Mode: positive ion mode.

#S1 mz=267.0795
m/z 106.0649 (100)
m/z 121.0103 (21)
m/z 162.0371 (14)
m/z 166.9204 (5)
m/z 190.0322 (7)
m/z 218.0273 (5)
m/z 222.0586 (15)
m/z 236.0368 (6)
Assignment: Mass differences fit CH3NO to 222.0586. Ion C12H15N2O3S+, likely [M+H]+ of C12H14N2O3S; structure open. Likely class: Carboxylic acids and derivatives. (p = 0.87). Elutes at 2.5 min.

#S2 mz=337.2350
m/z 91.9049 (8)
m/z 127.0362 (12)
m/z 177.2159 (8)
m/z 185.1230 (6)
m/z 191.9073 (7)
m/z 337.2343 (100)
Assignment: Tentative composition C18H34NaO4+. Elutes at 4.7 min.

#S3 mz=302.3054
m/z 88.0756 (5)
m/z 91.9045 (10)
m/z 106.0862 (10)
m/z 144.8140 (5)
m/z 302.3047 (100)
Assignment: Fragment formulas: 106.0862 C4H12NO2+, 88.0756 C4H10NO+. Composition C18H40NO2+; not identified further. (p = 1.00). Elutes at 6.6 min.
Candidates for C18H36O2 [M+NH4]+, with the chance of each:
stearic acid, CCCCCCCCCCCCCCCCCC(=O)O (30%)
not listed (70%)

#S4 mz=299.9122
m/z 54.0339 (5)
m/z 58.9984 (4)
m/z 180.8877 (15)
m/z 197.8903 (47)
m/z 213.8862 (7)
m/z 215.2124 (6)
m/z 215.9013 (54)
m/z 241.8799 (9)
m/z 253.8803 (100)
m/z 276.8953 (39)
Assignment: Reads as inorganic or metal-containing ion. (p = 0.80). Elutes at 10.4 min.

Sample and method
Acquired on: Q Exactive
Material: drug tablet or capsule
Treatment: Cephalexin
Drug class: beta-lactam
Method: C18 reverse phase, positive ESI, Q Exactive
Extract: methanol-water (1:1)
Dataset: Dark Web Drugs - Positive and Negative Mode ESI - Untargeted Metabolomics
